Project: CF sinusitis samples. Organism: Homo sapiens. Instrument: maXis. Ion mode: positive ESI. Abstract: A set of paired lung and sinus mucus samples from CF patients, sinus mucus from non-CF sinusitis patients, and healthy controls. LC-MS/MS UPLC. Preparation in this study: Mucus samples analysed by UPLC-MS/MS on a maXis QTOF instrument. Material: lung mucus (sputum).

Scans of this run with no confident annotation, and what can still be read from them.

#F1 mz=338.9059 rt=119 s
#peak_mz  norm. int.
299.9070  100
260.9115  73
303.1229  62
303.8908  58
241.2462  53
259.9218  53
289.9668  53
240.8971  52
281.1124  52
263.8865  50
Likely inorganic or metal-containing ion.

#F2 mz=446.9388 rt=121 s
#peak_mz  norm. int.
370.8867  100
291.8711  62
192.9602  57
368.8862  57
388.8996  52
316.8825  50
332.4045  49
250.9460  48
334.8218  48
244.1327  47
Likely inorganic or metal-containing ion.

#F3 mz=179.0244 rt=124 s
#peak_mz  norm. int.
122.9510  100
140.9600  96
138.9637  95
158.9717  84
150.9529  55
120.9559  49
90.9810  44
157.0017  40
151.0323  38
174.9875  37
Likely inorganic or metal-containing ion.

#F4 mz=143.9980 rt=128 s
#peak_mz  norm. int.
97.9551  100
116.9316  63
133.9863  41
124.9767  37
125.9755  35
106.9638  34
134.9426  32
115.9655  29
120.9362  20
Likely inorganic or metal-containing ion. A better scan would help confirm this.

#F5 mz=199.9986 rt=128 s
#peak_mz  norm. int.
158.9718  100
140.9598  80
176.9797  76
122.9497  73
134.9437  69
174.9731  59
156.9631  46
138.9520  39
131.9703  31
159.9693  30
Likely inorganic or metal-containing ion.

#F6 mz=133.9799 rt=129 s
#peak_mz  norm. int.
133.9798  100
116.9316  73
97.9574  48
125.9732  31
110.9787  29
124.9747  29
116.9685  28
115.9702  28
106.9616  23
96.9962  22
Likely inorganic or metal-containing ion.

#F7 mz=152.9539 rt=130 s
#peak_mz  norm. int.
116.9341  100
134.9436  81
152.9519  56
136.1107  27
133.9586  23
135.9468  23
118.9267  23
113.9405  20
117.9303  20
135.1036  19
Likely inorganic or metal-containing ion.

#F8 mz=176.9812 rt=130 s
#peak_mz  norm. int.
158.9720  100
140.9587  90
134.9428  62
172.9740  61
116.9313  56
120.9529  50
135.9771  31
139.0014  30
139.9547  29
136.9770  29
Likely inorganic or metal-containing ion.

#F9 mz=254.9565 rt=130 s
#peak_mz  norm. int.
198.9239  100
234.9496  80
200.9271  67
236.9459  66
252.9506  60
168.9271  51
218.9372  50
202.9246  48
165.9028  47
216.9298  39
Likely inorganic or metal-containing ion.

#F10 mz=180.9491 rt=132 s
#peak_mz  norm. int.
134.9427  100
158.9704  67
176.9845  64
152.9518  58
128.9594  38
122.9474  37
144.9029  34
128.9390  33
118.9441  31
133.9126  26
Likely inorganic or metal-containing ion.

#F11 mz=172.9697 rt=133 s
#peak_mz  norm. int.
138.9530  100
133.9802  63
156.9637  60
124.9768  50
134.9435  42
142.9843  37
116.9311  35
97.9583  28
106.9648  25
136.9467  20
Likely inorganic or metal-containing ion.

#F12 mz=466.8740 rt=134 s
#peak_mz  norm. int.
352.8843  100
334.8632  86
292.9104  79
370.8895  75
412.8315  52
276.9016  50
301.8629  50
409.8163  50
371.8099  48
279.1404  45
Likely inorganic or metal-containing ion.

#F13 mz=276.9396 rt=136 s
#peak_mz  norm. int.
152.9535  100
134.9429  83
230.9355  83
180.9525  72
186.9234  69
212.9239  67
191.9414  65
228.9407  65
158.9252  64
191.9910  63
Likely inorganic or metal-containing ion.

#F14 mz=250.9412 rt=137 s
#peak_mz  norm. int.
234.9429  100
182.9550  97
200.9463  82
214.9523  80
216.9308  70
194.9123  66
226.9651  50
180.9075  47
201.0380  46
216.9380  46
Likely inorganic or metal-containing ion.

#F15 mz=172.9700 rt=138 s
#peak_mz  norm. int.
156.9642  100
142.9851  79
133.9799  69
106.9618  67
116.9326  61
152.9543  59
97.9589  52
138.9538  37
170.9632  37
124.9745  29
Likely inorganic or metal-containing ion.
